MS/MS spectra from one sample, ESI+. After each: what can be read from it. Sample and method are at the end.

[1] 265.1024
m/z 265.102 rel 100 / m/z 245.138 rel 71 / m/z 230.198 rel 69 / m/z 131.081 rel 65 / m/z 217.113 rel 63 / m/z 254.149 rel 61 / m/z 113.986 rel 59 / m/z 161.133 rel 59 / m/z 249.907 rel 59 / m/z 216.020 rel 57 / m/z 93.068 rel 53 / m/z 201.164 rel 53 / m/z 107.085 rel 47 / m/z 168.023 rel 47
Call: Best ion formula, uncertain: C12H18NaO5+. Another ion of the same compound would help confirm this. Some main peaks are unassigned, so the spectrum may be mixed. Eluted at 4.7 min.

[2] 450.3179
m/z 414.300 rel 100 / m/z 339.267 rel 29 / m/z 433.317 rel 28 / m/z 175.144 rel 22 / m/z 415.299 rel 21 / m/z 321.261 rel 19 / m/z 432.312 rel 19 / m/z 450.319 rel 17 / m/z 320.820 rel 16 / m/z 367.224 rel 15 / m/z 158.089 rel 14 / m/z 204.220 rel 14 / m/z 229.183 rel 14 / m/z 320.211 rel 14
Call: Tentatively glycodeoxycholic acid, CC(CCC(=O)NCC(=O)O)C1CCC2C3CCC4CC(O)CCC4(C)C3CC(O)C12C (C26H43NO5, [M+H]+). Class: Steroids and steroid derivatives. Eluted at 4.8 min.
Candidates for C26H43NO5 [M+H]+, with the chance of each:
0.57 glycodeoxycholic acid, CC(CCC(=O)NCC(=O)O)C1CCC2C3CCC4CC(O)CCC4(C)C3CC(O)C12C
0.05 Glycohyodeoxycholic acid, CC(CCC(=O)NCC(=O)O)C1CCC2C3CC(O)C4CC(O)CCC4(C)C3CCC12C
0.38 not listed
Peaks:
339.267 = C24H35O+
414.300 = C26H40NO3+ (2 H2O lost)
432.312 = C26H42NO4+ (H2O lost)
450.319 = C26H44NO5+ (precursor)

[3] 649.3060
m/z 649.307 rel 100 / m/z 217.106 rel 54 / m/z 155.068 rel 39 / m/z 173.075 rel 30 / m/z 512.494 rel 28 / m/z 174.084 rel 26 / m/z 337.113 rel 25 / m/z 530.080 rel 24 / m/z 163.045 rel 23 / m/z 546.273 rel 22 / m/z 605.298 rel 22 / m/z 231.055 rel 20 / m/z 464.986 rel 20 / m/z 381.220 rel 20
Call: Best ion formula, uncertain: C30H49O15+. Another ion of the same compound would help confirm this. Eluted at 4.8 min.

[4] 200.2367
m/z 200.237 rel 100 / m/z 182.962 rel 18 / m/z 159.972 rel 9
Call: Best ion formula, uncertain: C13H30N+. This scan alone may not settle the call. Eluted at 4.8 min.

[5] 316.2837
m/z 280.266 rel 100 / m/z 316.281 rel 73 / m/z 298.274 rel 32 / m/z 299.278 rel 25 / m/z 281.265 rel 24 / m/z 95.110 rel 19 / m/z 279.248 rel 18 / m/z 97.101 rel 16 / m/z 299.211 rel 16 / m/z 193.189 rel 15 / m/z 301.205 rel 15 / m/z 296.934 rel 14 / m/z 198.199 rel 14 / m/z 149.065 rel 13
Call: Best ion formula, uncertain: C18H38NO3+. Eluted at 4.9 min.

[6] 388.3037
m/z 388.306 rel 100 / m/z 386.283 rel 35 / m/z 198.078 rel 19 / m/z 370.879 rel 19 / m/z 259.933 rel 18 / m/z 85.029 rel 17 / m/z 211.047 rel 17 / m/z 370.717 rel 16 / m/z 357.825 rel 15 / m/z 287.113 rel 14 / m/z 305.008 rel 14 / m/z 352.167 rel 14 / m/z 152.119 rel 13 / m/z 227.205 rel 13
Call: Low-mass fragments fit 85.029 C4H5O2+. Eluted at 4.9 min.

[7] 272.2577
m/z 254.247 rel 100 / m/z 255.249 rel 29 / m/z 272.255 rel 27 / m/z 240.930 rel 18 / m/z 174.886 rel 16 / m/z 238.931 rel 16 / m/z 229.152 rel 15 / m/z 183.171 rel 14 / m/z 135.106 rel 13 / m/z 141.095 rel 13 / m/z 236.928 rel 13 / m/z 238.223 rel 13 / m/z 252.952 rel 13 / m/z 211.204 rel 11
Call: The ion is C16H34NO2+. Some main peaks are unassigned, so the spectrum may be mixed. Eluted at 4.9 min.

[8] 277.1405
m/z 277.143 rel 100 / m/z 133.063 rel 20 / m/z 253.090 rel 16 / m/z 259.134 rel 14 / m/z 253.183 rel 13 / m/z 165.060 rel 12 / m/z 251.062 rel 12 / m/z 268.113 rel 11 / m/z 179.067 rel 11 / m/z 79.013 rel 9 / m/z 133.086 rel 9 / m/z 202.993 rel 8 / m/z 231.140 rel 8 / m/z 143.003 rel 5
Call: Best ion formula, uncertain: C14H22NaO4+. Another ion of the same compound would help confirm this. Eluted at 4.9 min.

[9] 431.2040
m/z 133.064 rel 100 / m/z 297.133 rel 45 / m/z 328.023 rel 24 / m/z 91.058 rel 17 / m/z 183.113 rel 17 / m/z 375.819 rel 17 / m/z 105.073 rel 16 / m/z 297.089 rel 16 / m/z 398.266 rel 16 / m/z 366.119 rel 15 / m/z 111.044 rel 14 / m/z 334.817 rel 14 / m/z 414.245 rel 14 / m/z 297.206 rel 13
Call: The ion is C24H31O7+. This scan alone may not settle the call. Some main peaks are unassigned, so the spectrum may be mixed. Eluted at 4.9 min.

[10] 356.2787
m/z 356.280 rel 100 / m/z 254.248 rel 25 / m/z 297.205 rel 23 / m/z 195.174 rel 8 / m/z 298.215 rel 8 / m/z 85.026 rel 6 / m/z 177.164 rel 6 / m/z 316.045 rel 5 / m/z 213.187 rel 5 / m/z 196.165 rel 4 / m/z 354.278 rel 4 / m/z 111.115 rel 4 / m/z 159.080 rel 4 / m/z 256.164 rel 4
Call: Tentatively the lipid CAR 13:1 (C20H37NO4, [M+H]+). Eluted at 5.0 min.
Peaks:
159.080 = C11H11O+
177.164 = C13H21+
195.174 = C13H23O+
213.187 = C13H25O2+
254.248 = C16H32NO+
297.205 = C17H29O4+ (C3H9N lost)
356.280 = C20H38NO4+ (precursor)

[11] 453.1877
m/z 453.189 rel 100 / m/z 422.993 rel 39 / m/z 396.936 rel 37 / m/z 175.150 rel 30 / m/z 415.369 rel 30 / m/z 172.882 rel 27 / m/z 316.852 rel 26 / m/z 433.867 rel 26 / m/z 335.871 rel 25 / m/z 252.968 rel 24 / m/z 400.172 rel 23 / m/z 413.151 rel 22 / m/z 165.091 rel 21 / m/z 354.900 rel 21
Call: The ion is C24H30NaO7+. Another ion of the same compound would help confirm this. Some main peaks are unassigned, so the spectrum may be mixed. Eluted at 5.0 min.

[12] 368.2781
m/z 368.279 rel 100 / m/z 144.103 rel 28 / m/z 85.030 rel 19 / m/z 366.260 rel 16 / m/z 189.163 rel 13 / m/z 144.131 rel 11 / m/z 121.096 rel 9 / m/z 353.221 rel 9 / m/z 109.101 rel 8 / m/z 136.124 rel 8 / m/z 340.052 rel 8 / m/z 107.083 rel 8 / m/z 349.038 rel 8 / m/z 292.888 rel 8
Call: Best ion formula, uncertain: C21H38NO4+. Eluted at 5.0 min.

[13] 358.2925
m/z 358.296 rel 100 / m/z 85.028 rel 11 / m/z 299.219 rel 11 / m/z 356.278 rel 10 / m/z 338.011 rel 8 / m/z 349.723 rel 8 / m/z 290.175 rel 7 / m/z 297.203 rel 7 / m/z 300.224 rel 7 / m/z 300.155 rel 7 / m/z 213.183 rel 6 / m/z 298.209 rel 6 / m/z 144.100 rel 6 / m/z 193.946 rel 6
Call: Best ion formula, uncertain: C20H40NO4+. This scan alone may not settle the call. Eluted at 5.1 min.

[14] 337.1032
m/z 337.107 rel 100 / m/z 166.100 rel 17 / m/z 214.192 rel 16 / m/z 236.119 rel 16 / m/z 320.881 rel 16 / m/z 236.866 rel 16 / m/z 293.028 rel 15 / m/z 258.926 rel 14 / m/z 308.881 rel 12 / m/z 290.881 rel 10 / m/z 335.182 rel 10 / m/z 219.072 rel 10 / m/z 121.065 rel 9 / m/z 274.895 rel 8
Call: Best ion formula, uncertain: C18H18NaO5+. Another ion of the same compound would help confirm this. Eluted at 5.1 min.

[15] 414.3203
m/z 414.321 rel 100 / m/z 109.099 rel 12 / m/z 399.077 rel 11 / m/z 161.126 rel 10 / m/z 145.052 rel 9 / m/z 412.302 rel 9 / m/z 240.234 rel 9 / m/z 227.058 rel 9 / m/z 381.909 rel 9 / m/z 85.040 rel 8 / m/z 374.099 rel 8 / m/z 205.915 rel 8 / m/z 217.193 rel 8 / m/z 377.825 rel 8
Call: Best ion formula, uncertain: C23H44NO5+. This scan alone may not settle the call. Eluted at 5.1 min.

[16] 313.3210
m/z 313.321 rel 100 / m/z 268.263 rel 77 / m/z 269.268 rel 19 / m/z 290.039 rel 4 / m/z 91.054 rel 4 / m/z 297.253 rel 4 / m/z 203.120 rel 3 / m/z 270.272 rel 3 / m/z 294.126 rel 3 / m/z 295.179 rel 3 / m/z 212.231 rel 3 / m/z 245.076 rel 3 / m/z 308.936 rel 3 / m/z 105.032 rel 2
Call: Likely formula C19H40N2O ([M+H]+, ion C19H41N2O+). This scan alone may not settle the call. Eluted at 5.2 min.
Peaks:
91.054 = C7H7+
268.263 = C17H34NO+ (C2H7N lost)
313.321 = C19H41N2O+ (precursor)

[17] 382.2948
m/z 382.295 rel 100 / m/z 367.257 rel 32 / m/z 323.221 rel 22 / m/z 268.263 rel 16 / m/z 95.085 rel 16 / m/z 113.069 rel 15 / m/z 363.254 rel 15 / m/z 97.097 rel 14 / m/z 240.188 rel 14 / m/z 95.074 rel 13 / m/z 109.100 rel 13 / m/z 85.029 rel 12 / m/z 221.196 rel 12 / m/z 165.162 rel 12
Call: Best ion formula, uncertain: C22H40NO4+. Eluted at 5.2 min.

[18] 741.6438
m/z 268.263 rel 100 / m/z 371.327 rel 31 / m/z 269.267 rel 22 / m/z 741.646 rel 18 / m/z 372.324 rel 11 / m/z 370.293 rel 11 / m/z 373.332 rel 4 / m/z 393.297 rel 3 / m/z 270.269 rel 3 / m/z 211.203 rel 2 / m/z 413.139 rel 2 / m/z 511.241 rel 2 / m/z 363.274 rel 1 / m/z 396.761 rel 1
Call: Best ion formula, uncertain: C42H85N4O6+. Eluted at 5.2 min.
Candidates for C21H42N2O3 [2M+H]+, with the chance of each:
0.30 Myristamidopropyl betaine, CCCCCCCCCCCCCC(=O)NCCC[N+](C)(C)CC(=O)[O-]
0.70 not listed
Peaks:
268.263 = C17H34NO+
370.293 = C21H40NO4+
741.646 = C42H85N4O6+ (precursor)

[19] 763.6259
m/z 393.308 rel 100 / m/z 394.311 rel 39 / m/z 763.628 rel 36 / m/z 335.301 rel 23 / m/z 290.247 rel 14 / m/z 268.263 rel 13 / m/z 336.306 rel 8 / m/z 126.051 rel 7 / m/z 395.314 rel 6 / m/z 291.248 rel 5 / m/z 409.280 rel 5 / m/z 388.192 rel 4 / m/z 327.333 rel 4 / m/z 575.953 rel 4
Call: Best ion formula, uncertain: C42H84N4NaO6+. Class: Carboxylic acids and derivatives. Eluted at 5.2 min.
Peaks:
268.263 = C17H34NO+
763.628 = C42H84N4NaO6+ (precursor)

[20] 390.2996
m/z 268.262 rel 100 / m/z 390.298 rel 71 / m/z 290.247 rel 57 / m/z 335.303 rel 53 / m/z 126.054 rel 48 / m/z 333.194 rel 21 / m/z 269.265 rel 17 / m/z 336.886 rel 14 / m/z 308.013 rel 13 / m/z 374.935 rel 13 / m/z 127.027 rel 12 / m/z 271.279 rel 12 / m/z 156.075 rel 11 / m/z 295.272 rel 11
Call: Best ion formula, uncertain: C24H40NO3+. Eluted at 5.2 min.
Peaks:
126.054 = C6H8NO2+
268.262 = C17H34NO+
290.247 = C19H32NO+
390.298 = C24H40NO3+ (precursor)

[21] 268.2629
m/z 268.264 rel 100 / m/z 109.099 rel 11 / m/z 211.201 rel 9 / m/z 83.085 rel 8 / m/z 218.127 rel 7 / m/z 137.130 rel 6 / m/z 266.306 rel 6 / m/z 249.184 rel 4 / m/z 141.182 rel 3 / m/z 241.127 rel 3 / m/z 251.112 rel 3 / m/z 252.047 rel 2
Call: Best ion formula, uncertain: C17H34NO+. Possibly formed in the source. Eluted at 5.3 min.

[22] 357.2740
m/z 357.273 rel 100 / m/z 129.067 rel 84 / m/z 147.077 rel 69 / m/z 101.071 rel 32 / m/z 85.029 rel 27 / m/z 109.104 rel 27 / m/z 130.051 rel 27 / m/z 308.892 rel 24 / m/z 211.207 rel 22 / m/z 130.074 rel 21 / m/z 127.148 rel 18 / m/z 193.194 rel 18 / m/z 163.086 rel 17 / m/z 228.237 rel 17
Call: [M+H]+ of C19H36N2O4; probably Gln-C14:0, CCCCCCCCCCCCCC(=O)NC(CCC(N)=O)C(=O)O or a near isomer. Class: Carboxylic acids and derivatives. Eluted at 5.3 min.
Candidates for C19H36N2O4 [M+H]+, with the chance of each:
0.21 Gln-C14:0, CCCCCCCCCCCCCC(=O)NC(CCC(N)=O)C(=O)O
0.08 5-amino-5-oxo-4-(tetradecanoylamino)pentanoic acid, CCCCCCCCCCCCCC(=O)NC(CCC(=O)O)C(N)=O
0.71 not listed
Peaks:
85.029 = C4H5O2+
101.071 = C4H9N2O+
127.148 = C9H19+
129.067 = C5H9N2O2+
130.051 = C5H8NO3+
147.077 = C5H11N2O3+
163.086 = C9H11N2O+
193.194 = C14H25+
211.207 = C14H27O+
357.273 = C19H37N2O4+ (precursor)

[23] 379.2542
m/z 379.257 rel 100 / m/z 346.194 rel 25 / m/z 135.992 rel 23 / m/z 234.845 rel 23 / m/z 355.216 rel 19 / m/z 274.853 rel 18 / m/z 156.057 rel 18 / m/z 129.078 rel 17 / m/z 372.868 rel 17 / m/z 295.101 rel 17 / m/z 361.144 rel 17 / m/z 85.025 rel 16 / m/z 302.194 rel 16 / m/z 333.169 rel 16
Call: Best ion formula, uncertain: C19H36N2NaO4+. Another ion of the same compound would help confirm this. Eluted at 5.3 min.

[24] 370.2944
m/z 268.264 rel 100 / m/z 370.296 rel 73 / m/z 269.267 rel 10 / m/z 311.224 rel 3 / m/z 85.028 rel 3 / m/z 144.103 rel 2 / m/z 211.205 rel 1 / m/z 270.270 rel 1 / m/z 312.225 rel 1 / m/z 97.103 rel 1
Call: Tentatively the lipid CAR 14:1 (C21H40NO4, [M]+). Eluted at 5.3 min.
Peaks:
268.264 = C17H34NO+
370.296 = C21H40NO4+ (precursor)

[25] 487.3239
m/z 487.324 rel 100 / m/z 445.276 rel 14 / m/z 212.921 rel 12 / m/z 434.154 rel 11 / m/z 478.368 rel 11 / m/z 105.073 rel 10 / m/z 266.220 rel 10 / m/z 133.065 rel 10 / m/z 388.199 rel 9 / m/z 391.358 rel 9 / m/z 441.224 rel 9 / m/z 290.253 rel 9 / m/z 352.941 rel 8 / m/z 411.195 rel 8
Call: The ion is C24H48NaO8+. Another ion of the same compound would help confirm this. Eluted at 5.3 min.

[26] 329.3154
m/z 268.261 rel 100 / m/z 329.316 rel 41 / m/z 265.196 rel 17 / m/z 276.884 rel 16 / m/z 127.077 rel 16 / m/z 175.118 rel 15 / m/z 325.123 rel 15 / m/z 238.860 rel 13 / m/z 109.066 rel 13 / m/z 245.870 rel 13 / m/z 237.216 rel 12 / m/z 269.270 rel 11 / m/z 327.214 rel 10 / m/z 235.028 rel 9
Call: Likely formula C19H40N2O2 ([M+H]+, ion C19H41N2O2+). This scan alone may not settle the call. Eluted at 5.3 min.
Candidates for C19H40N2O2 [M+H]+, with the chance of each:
0.33 N,N-dimethyl-3-(tetradecanoylamino)propan-1-amine oxide, CCCCCCCCCCCCCC(=O)NCCC[N+](C)(C)[O-]
0.03 6-(2-hydroxyethylamino)-N-undecylhexanamide, CCCCCCCCCCCNC(=O)CCCCCNCCO
0.64 not listed
Peaks:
109.066 = C7H9O+
127.077 = C7H11O2+
268.261 = C17H34NO+ (C2H7NO lost)
329.316 = C19H41N2O2+ (precursor)

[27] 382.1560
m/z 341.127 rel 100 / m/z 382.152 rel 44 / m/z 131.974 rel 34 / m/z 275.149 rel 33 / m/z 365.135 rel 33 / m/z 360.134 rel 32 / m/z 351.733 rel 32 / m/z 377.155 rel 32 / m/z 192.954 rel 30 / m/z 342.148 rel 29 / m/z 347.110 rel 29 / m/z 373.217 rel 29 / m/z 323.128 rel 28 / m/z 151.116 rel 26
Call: Unassigned. Eluted at 5.4 min.

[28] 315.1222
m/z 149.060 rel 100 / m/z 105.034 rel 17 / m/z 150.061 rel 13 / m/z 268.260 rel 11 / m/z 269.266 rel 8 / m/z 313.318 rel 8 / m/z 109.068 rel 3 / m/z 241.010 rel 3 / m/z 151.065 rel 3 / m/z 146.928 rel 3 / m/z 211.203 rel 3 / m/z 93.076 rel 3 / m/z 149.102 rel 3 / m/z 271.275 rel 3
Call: Likely Diethylene glycol dibenzoate, O=C(OCCOCCOC(=O)c1ccccc1)c1ccccc1 (C18H18O5, [M+H]+). This scan alone may not settle the call. Eluted at 5.4 min.
Candidates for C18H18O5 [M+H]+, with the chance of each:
0.83 Diethylene glycol dibenzoate, O=C(OCCOCCOC(=O)c1ccccc1)c1ccccc1
0.17 not listed
Peaks:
105.034 = C7H5O+ benzoyl
149.060 = C9H9O2+ (piece *CCOC(=O)c1ccccc1)

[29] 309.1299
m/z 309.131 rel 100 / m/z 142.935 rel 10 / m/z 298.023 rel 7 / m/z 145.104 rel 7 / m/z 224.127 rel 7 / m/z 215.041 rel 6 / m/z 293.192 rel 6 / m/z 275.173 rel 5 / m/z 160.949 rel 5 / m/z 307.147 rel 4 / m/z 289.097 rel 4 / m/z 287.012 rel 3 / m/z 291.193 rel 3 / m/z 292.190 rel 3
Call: Best ion formula, uncertain: C14H22NaO6+. Another ion of the same compound would help confirm this. Eluted at 5.4 min.

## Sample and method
Source: Homo sapiens
Acquired on: maXis
Study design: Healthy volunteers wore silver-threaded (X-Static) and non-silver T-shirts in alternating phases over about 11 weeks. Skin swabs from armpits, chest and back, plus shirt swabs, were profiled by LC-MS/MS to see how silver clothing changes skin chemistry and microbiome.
Clinical group: healthy
Material: skin swab, armpit
Method: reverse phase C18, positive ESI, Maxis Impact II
Time: Week 6
Dataset: Lululemon clothes study
MassIVE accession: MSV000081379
